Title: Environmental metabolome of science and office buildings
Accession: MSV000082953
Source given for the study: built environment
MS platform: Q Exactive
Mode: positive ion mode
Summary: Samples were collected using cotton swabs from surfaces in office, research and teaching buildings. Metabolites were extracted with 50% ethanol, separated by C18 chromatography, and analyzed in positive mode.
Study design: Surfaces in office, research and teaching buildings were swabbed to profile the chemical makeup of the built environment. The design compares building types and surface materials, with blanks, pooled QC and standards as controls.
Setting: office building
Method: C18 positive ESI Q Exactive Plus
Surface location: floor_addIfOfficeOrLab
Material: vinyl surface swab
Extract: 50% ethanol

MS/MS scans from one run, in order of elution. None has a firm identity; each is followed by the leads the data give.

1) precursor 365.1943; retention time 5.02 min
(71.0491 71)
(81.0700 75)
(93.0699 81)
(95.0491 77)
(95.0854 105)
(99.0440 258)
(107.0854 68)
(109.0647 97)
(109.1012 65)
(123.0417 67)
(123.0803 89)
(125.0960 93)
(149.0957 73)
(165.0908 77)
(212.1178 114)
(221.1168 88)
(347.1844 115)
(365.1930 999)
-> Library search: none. Formula: undetermined. Losses from the precursor: H2O to 347.1844. By mass alone: 149.0957 C10H13O+, 125.0960 C8H13O+, 123.0803 C8H11O+, 109.1012 C8H13+, 109.0647 C7H9O+, 107.0854 C8H11+, 99.0440 C5H7O2+, 95.0854 C7H11+, 95.0491 C6H7O+, 93.0699 C7H9+, 81.0700 C6H9+, 71.0491 C4H7O+.

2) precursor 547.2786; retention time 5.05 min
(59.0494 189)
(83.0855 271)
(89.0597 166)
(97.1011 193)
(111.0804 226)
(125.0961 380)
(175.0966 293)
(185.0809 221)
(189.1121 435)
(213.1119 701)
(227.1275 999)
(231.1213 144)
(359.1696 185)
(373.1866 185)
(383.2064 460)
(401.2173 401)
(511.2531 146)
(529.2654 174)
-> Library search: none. Candidate ion formulas, none certain: C25H44N2O9P+ 0.36. By mass alone: 125.0961 C8H13O+, 111.0804 C7H11O+, 97.1011 C7H13+, 89.0597 C4H9O2+, 83.0855 C6H11+, 59.0494 C3H7O+. Commonly read as 89.0597 (polyethylene glycol unit), though other structures fit.

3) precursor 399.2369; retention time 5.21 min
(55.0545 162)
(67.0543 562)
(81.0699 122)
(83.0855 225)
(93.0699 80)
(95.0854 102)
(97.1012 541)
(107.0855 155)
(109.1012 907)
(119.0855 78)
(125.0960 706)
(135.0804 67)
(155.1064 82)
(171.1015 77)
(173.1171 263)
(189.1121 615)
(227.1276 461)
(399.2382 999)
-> Likely formula C21H34O7 ([M+H]+, ion C21H35O7+). This scan alone may not settle the call. (p = 0.80).
Assigned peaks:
399.2382 = C21H35O7+ (precursor)
227.1276 = C12H19O4+
189.1121 = C9H17O4+
173.1171 = C9H17O3+
171.1015 = C9H15O3+
155.1064 = C9H15O2+
135.0804 = C9H11O+
125.0960 = C8H13O+
119.0855 = C9H11+
109.1012 = C8H13+
107.0855 = C8H11+
97.1012 = C7H13+
95.0854 = C7H11+
93.0699 = C7H9+
83.0855 = C6H11+
81.0699 = C6H9+
67.0543 = C5H7+
55.0545 = C4H7+

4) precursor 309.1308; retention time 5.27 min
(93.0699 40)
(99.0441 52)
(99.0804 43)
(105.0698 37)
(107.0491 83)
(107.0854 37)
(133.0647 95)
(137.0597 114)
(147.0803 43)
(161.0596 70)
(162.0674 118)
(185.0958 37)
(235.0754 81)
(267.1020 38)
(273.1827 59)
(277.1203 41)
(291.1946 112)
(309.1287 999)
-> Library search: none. Formula: undetermined. By mass alone: 137.0597 C8H9O2+, 107.0854 C8H11+, 107.0491 C7H7O+, 105.0698 C8H9+, 99.0804 C6H11O+, 99.0441 C5H7O2+, 93.0699 C7H9+.

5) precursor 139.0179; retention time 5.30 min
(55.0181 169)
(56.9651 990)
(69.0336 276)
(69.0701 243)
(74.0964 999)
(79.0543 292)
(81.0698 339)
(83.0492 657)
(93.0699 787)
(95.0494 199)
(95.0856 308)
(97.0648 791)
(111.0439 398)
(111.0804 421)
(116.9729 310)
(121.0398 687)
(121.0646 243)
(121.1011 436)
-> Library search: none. Formula: undetermined.

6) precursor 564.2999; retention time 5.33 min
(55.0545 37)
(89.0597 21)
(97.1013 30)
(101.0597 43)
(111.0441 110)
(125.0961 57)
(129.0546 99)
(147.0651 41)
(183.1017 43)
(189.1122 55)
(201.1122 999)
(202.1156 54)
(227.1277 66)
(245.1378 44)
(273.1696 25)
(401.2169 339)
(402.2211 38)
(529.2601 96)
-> Likely formula C26H42O12 ([M+NH4]+, ion C26H46NO12+). Likely class: Carboxylic acids and derivatives. This scan alone may not settle the call. (p = 0.82).
Structure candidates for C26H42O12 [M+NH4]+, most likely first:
O=C(O)CCCCC(=O)OCCCCOC(=O)CCCCC(=O)OCCCCOC(=O)CCCCC(=O)O (in silico): 0.14
not listed: 0.86
Assigned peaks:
401.2169 = C20H33O8+
245.1378 = C12H21O5+
227.1277 = C12H19O4+
201.1122 = C10H17O4+
189.1122 = C9H17O4+
183.1017 = C10H15O3+
147.0651 = C6H11O4+
129.0546 = C6H9O3+
125.0961 = C8H13O+
111.0441 = C6H7O2+
101.0597 = C5H9O2+

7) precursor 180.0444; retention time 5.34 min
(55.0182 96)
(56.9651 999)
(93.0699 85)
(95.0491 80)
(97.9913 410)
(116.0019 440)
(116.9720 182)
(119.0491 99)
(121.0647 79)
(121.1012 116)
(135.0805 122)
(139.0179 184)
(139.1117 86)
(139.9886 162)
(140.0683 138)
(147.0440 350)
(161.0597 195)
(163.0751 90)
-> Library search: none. Formula: undetermined. By mass alone: 55.0182 C3H3O+.

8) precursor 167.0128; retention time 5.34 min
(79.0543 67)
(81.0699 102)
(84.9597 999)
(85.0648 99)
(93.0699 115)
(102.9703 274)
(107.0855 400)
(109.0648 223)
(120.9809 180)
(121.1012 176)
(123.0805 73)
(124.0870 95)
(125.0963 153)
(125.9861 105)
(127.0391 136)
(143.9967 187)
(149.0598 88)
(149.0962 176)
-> Likely calcium adduct ion: CaC5H7N2O2+. (p = 0.54)

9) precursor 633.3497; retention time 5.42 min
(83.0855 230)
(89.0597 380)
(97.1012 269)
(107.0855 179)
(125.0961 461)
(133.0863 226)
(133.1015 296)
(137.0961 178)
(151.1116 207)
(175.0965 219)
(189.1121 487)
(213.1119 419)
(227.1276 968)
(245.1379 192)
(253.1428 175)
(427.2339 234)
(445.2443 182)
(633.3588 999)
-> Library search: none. Candidate ion formulas, none certain: C31H53O13+ 0.61. Top candidate: [M+H]+ of C31H52O13. Assuming C31H53O13+: assigned ions: 445.2443 C22H37O9+, 253.1428 C14H21O4+, 245.1379 C12H21O5+, 227.1276 C12H19O4+, 213.1119 C11H17O4+, 189.1121 C9H17O4+, 175.0965 C8H15O4+, 151.1116 C10H15O+, 137.0961 C9H13O+, 133.1015 C10H13+, 133.0863 C6H13O3+, 125.0961 C8H13O+, 107.0855 C8H11+, 97.1012 C7H13+, 89.0597 C4H9O2+, 83.0855 C6H11+.

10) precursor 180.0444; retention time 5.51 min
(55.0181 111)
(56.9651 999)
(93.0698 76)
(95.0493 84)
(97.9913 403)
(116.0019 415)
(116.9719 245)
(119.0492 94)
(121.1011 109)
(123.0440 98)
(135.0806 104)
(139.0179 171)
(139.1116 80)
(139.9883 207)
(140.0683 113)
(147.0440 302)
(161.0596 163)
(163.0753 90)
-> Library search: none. Formula: undetermined. By mass alone: 55.0181 C3H3O+.

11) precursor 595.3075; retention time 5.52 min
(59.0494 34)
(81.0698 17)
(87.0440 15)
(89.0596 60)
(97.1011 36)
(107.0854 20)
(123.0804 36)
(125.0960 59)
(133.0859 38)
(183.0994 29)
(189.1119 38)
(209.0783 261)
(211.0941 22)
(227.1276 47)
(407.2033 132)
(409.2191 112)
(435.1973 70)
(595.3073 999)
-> Best ion formula, uncertain: C29H48NaO11+. Another ion of the same compound would help confirm this. (p = 0.63).
Assigned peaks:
595.3073 = C29H48NaO11+ (precursor)
435.1973 = C21H32NaO8+
409.2191 = C20H34NaO7+
407.2033 = C20H32NaO7+
227.1276 = C12H19O4+
211.0941 = C9H16NaO4+
209.0783 = C9H14NaO4+
189.1119 = C9H17O4+
183.0994 = C8H16NaO3+
133.0859 = C6H13O3+
125.0960 = C8H13O+
123.0804 = C8H11O+
107.0854 = C8H11+
97.1011 = C7H13+
89.0596 = C4H9O2+
87.0440 = C4H7O2+
81.0698 = C6H9+
59.0494 = C3H7O+

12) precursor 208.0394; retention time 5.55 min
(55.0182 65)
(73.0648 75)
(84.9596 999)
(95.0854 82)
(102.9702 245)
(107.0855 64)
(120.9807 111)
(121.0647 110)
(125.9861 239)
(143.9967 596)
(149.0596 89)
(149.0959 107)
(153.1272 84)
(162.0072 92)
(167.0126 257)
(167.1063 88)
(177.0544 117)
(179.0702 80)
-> Likely calcium adduct ion: CaC7H10N3O2+. This scan alone may not settle the call. (p = 0.79)

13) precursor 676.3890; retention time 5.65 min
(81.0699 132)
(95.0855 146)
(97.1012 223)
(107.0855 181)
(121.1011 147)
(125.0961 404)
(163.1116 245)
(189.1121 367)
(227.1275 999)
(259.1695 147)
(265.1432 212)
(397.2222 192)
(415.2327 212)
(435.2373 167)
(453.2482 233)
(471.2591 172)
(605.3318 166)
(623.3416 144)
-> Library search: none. Candidate ion formulas, none certain: C33H58NO13+ 0.65. Top candidate: [M+NH4]+ of C33H54O13. Assuming C33H58NO13+: fragments: 623.3416 C33H51O11+, 605.3318 C33H49O10+, 471.2591 C24H39O9+, 453.2482 C24H37O8+, 415.2327 C21H35O8+, 397.2222 C21H33O7+, 265.1432 C15H21O4+, 259.1695 C17H23O2+, 227.1275 C12H19O4+, 189.1121 C9H17O4+, 163.1116 C11H15O+, 125.0961 C8H13O+, 121.1011 C9H13+, 107.0855 C8H11+, 97.1012 C7H13+, 95.0855 C7H11+, 81.0699 C6H9+.

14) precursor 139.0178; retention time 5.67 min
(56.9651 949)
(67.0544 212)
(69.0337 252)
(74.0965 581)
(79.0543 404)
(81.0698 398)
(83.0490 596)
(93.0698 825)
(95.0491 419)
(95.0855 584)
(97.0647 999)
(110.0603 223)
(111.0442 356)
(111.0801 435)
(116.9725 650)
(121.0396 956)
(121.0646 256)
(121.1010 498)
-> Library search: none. Formula: undetermined.

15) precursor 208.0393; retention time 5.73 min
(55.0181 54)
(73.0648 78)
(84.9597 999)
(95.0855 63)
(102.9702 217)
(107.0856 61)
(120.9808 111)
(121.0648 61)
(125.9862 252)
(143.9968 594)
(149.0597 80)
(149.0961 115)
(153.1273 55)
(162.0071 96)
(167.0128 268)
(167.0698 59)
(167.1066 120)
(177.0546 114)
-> Likely calcium adduct ion: CaC7H10N3O2+. This scan alone may not settle the call. (p = 0.79)

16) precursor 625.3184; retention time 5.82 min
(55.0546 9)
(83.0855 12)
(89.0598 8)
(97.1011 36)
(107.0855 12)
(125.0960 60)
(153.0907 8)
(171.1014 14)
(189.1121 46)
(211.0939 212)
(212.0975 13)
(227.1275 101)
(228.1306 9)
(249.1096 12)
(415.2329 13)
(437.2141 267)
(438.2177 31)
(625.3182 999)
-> Best ion formula, uncertain: C30H50NaO12+.
Assigned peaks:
625.3182 = C30H50NaO12+ (precursor)
437.2141 = C21H34NaO8+
415.2329 = C21H35O8+
249.1096 = C12H18NaO4+
227.1275 = C12H19O4+
211.0939 = C9H16NaO4+
189.1121 = C9H17O4+
171.1014 = C9H15O3+
125.0960 = C8H13O+
107.0855 = C8H11+
97.1011 = C7H13+
83.0855 = C6H11+

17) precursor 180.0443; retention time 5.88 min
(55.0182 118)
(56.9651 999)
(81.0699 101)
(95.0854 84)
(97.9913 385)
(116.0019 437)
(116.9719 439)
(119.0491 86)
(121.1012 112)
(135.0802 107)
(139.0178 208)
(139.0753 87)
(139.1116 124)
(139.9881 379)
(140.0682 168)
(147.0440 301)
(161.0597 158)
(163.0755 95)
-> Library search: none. Formula: undetermined. By mass alone: 55.0182 C3H3O+.

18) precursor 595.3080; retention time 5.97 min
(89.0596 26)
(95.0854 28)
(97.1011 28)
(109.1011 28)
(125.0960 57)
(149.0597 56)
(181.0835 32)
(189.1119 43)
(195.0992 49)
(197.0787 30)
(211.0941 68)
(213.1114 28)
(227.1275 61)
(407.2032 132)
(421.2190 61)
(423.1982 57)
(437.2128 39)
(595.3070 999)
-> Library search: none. Candidate ion formulas, none certain: C29H48NaO11+ 0.26. By mass alone: 125.0960 C8H13O+, 109.1011 C8H13+, 97.1011 C7H13+, 95.0854 C7H11+, 89.0596 C4H9O2+. Commonly read as 89.0596 (polyethylene glycol unit), though other structures fit.

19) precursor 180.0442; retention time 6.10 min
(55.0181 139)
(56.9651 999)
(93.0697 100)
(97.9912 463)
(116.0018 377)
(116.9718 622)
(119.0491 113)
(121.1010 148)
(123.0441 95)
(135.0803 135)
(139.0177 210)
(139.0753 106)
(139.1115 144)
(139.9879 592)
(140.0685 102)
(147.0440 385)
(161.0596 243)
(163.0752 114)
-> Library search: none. Formula: undetermined. By mass alone: 55.0181 C3H3O+.

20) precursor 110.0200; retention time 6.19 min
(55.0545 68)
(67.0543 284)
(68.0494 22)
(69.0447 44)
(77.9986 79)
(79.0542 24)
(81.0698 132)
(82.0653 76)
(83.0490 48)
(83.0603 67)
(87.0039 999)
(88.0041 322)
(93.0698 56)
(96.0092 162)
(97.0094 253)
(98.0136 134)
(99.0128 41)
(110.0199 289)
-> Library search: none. Formula: undetermined.

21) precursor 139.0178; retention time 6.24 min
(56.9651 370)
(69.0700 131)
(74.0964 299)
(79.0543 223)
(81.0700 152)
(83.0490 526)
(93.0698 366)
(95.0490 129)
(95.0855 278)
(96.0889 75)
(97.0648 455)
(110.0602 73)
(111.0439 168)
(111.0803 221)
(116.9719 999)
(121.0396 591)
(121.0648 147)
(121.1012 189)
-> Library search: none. Formula: undetermined.

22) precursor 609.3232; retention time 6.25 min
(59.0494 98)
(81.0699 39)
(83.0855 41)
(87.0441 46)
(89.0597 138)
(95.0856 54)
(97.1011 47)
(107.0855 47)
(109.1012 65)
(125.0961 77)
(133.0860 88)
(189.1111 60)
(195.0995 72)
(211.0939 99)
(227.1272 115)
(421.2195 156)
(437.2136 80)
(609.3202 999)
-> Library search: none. Candidate ion formulas, none certain: C30H50NaO11+ 0.18. By mass alone: 133.0860 C6H13O3+, 125.0961 C8H13O+, 109.1012 C8H13+, 107.0855 C8H11+, 97.1011 C7H13+, 95.0856 C7H11+, 89.0597 C4H9O2+, 87.0441 C4H7O2+, 83.0855 C6H11+, 81.0699 C6H9+, 59.0494 C3H7O+. Commonly read as 133.0860 (polyethylene glycol unit), 89.0597 (polyethylene glycol unit), though other structures fit.

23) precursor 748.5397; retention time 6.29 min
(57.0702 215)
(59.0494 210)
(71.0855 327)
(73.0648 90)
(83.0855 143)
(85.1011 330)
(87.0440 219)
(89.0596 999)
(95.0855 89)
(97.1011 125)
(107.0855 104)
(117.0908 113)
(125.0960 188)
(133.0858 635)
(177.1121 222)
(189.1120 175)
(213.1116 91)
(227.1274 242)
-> Tentatively CCCCCCCCCCOCCOCCOCCOCCOCCOCCOCCOCCOCCOCCOCCOCCOCCO or a related isomer (C36H74O14, [M+NH4]+). (p = 0.51).
Structure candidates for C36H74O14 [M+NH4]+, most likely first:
CCCCCCCCCCOCCOCCOCCOCCOCCOCCOCCOCCOCCOCCOCCOCCOCCO: 0.38
not listed: 0.62
Assigned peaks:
227.1274 = C12H19O4+
213.1116 = C11H17O4+
189.1120 = C9H17O4+
177.1121 = C8H17O4+
133.0858 = C6H13O3+
125.0960 = C8H13O+
117.0908 = C6H13O2+
107.0855 = C8H11+
97.1011 = C7H13+
95.0855 = C7H11+
89.0596 = C4H9O2+
87.0440 = C4H7O2+
85.1011 = C6H13+
83.0855 = C6H11+
73.0648 = C4H9O+
71.0855 = C5H11+
59.0494 = C3H7O+
57.0702 = C4H9+

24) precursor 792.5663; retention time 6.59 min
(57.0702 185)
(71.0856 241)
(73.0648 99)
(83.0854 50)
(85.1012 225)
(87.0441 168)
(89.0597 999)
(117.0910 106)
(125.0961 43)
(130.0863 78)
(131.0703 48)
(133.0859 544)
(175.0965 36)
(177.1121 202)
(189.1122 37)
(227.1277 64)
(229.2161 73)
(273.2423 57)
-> Tentatively CCCCCCCCCCOCCOCCOCCOCCOCCOCCOCCOCCOCCOCCOCCOCCOCCOCCO or a related isomer (C38H78O15, [M+NH4]+). Likely class: Organooxygen compounds. (p = 0.70).
Structure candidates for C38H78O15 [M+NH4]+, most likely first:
CCCCCCCCCCOCCOCCOCCOCCOCCOCCOCCOCCOCCOCCOCCOCCOCCOCCO: 0.70
not listed: 0.30
Assigned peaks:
273.2423 = C16H33O3+
229.2161 = C14H29O2+
227.1277 = C12H19O4+
177.1121 = C8H17O4+
133.0859 = C6H13O3+
131.0703 = C6H11O3+
125.0961 = C8H13O+
117.0910 = C6H13O2+
89.0597 = C4H9O2+
87.0441 = C4H7O2+
85.1012 = C6H13+
83.0854 = C6H11+
73.0648 = C4H9O+
71.0856 = C5H11+
57.0702 = C4H9+

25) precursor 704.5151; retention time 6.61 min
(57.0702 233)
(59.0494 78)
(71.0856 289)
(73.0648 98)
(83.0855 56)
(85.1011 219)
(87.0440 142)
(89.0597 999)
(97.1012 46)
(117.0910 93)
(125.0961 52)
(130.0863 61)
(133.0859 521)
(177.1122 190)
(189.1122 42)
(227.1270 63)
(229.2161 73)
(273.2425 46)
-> Tentatively CCCCCCCCCCOCCOCCOCCOCCOCCOCCOCCOCCOCCOCCOCCOCCO or a related isomer (C34H70O13, [M+NH4]+). Likely class: Organooxygen compounds. (p = 0.56).
Structure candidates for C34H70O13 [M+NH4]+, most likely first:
CCCCCCCCCCOCCOCCOCCOCCOCCOCCOCCOCCOCCOCCOCCOCCO: 0.56
not listed: 0.44
Assigned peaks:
273.2425 = C16H33O3+
229.2161 = C14H29O2+
227.1270 = C12H19O4+
189.1122 = C9H17O4+
177.1122 = C8H17O4+
133.0859 = C6H13O3+
125.0961 = C8H13O+
117.0910 = C6H13O2+
97.1012 = C7H13+
89.0597 = C4H9O2+
87.0440 = C4H7O2+
85.1011 = C6H13+
83.0855 = C6H11+
73.0648 = C4H9O+
71.0856 = C5H11+
59.0494 = C3H7O+
57.0702 = C4H9+
